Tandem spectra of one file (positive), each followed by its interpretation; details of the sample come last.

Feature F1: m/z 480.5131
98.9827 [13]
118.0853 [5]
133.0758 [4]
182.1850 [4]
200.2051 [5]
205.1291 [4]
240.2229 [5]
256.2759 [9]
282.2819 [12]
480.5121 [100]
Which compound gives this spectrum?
Ion formula probably C32H66NO+. This scan alone may not settle the call. tR 9.5 min.

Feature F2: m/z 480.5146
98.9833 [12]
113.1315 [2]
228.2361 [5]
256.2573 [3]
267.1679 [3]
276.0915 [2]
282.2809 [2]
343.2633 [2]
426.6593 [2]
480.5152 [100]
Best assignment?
Ion formula probably C32H66NO+. This scan alone may not settle the call. tR 9.5 min.

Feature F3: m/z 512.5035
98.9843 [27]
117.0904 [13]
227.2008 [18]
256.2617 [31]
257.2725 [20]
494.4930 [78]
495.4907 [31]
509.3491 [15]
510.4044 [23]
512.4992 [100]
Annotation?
Ion C32H66NO3+, likely [M+H]+ of C32H65NO3; structure open. tR 9.5 min.

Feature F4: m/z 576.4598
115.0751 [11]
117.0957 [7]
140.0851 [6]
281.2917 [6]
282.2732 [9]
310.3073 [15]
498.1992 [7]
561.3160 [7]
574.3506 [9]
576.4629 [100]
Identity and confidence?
Ion formula probably C33H63NNaO5+. This ion alone may not settle the call. tR 9.5 min.

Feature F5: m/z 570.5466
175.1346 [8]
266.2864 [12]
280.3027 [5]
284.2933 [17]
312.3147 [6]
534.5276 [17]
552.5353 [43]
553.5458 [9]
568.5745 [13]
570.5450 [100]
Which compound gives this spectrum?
Probably Cer 35:0;O3, C35H71NO4, as [M+H]+. tR 9.6 min.

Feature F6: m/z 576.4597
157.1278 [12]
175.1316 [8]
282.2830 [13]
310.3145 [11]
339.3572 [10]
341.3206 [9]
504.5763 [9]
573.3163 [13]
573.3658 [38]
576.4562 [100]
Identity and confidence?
Ion formula probably C33H63NNaO5+. This ion alone may not settle the call. tR 9.6 min.

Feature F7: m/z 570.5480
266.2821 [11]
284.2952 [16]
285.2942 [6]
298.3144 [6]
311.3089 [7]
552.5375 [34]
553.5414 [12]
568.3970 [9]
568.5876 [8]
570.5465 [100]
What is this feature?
Ion formula probably C35H72NO4+. tR 9.6 min.

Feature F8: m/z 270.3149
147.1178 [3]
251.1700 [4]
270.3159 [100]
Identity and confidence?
Ion formula probably C18H40N+. This scan alone may not settle the call. tR 9.6 min.

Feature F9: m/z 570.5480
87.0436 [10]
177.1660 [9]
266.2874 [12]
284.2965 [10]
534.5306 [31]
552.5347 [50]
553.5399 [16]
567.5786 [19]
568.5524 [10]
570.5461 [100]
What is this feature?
Ion formula probably C35H72NO4+. tR 9.6 min.

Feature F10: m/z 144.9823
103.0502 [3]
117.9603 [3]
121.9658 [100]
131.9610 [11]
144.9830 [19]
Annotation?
Ion formula probably C2H7ClO3P+. This scan alone may not settle the call. Some main peaks are unassigned, so the spectrum may be mixed. tR 9.6 min.

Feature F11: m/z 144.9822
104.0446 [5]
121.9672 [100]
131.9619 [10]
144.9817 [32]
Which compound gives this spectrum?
Ion formula probably C5H2N2NaS+. Some main peaks are unassigned, so the spectrum may be mixed. tR 9.6 min.

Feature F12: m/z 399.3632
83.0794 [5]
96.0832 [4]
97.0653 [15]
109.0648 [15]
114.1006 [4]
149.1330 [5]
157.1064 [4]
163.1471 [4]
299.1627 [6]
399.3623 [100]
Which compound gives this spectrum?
Ion C28H47O+, likely [M+H]+ of C28H46O; structure open. tR 9.6 min.

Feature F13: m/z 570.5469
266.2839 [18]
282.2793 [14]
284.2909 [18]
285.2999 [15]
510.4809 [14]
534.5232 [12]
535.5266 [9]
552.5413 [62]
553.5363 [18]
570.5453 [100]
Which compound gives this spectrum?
Ion formula C35H72NO4+; adduct and structure open. tR 9.6 min.

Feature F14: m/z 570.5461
200.1218 [4]
254.2837 [5] [C17H36N+]
266.2862 [16]
284.2932 [16] [C18H38NO+]
302.3000 [3]
326.3068 [4] [C20H40NO2+]
534.5283 [10]
552.5371 [39] [C35H70NO3+]
553.5323 [18]
570.5457 [100] [C35H72NO4+ precursor]
Annotation?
Ion C35H72NO4+, likely [M+H]+ of C35H71NO4; structure open. Class: Sphingolipids. This scan alone may not settle the call. tR 9.7 min.

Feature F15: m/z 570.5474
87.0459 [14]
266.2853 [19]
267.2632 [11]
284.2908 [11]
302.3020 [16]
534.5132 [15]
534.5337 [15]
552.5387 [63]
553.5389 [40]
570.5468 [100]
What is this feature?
Ion formula probably C35H72NO4+. tR 9.7 min.

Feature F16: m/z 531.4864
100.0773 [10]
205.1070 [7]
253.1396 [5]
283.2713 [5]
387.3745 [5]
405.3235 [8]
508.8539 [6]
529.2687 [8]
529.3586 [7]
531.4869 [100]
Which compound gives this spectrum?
Ion formula C32H64N2NaO2+; adduct and structure open. This ion alone may not settle the call. tR 9.7 min.

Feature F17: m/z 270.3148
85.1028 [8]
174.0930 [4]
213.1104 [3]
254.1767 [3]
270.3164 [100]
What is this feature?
Ion formula C18H40N+; adduct and structure open. tR 9.7 min.

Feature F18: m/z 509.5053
253.2698 [11]
254.2482 [55] [C16H32NO+]
255.2497 [14]
271.2754 [13] [C16H35N2O+]
281.2925 [12]
282.2784 [63] [C18H36NO+]
283.2820 [7]
299.3082 [13]
507.3224 [10]
509.5025 [100] [C32H65N2O2+ precursor]
Annotation?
Ion formula probably C32H65N2O2+. This scan alone may not settle the call. tR 9.7 min.
Chance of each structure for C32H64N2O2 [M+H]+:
- N-[2-(tetradecanoylamino)ethyl]hexadecanamide, CCCCCCCCCCCCCCCC(=O)NCCNC(=O)CCCCCCCCCCCCC, p=0.09
- N-[4-(tetradecanoylamino)butyl]tetradecanamide, CCCCCCCCCCCCCC(=O)NCCCCNC(=O)CCCCCCCCCCCCC, p=0.03
- something else, p=0.88

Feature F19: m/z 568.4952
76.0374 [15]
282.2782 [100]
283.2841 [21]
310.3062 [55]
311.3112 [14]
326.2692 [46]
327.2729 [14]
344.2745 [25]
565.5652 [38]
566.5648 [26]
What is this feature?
Ion formula probably C34H66NO5+. This scan alone may not settle the call. Some main peaks are unassigned, so the spectrum may be mixed. tR 9.7 min.

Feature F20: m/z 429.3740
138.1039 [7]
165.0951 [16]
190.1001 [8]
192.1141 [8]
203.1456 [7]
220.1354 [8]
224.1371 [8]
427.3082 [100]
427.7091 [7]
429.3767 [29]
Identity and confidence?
Ion formula C29H49O2+; adduct and structure open. This scan alone may not settle the call. tR 9.7 min.

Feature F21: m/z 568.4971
76.0381 [28]
251.2368 [22] [C17H31O+]
282.2816 [69]
310.3112 [55] [C20H40NO+]
311.3125 [15]
326.2670 [100] [C19H36NO3+]
344.2787 [53] [C19H38NO4+]
565.5658 [56]
566.4451 [16]
566.5683 [42]
Which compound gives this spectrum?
Ion formula probably C34H66NO5+. This scan alone may not settle the call. tR 9.7 min.

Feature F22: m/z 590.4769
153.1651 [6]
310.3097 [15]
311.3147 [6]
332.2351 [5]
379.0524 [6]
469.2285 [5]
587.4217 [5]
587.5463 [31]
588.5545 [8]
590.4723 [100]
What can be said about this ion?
Ion formula probably C34H65NNaO5+. This ion alone may not settle the call. tR 9.7 min.

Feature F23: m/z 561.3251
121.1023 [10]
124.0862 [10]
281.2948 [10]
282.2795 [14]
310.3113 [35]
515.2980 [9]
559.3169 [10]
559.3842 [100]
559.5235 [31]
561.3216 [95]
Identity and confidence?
Low-mass fragments fit 124.0862 C6H10N3+. tR 9.8 min.

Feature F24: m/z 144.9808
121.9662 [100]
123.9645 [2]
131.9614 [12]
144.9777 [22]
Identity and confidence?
Reads as inorganic or metal-containing ion. tR 9.8 min.

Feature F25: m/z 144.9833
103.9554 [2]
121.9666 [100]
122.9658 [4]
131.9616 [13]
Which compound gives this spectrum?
Likely chromium adduct ion: CrC2H7NO3+. tR 9.8 min.

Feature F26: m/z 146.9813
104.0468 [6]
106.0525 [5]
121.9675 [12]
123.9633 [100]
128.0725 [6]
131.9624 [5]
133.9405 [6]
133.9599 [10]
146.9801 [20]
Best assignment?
Reads as inorganic or metal-containing ion. tR 9.8 min.

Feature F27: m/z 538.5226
264.2688 [54] [C18H34N+]
265.2725 [16]
282.2805 [40]
444.3763 [11]
479.3260 [10]
490.4957 [6] [C33H64NO+]
502.5121 [9]
520.5087 [100] [C34H66NO2+]
521.5090 [19]
536.4297 [10]
Annotation?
Ion C34H68NO3+, likely [M+H]+ of C34H67NO3; structure open. This scan alone may not settle the call. tR 9.9 min.

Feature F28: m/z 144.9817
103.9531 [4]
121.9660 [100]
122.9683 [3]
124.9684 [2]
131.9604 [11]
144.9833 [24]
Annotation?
Reads as inorganic or metal-containing ion. tR 9.9 min.

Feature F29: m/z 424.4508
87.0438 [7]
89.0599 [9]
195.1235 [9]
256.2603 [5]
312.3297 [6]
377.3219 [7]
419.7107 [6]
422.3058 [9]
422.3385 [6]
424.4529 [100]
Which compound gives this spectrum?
Ion formula probably C28H58NO+. This scan alone may not settle the call. tR 9.9 min.

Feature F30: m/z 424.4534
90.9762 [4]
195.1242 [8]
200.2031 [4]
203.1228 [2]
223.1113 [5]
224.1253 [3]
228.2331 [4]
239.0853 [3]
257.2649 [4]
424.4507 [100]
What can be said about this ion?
Ion formula probably C28H58NO+. This scan alone may not settle the call. tR 9.9 min.

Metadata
Organism or sample type: Homo sapiens
Acquired on: maXis
Study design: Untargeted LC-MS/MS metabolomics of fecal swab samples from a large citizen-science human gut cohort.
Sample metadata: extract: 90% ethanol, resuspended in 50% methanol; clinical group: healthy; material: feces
Title: AmericanGut3K dataset
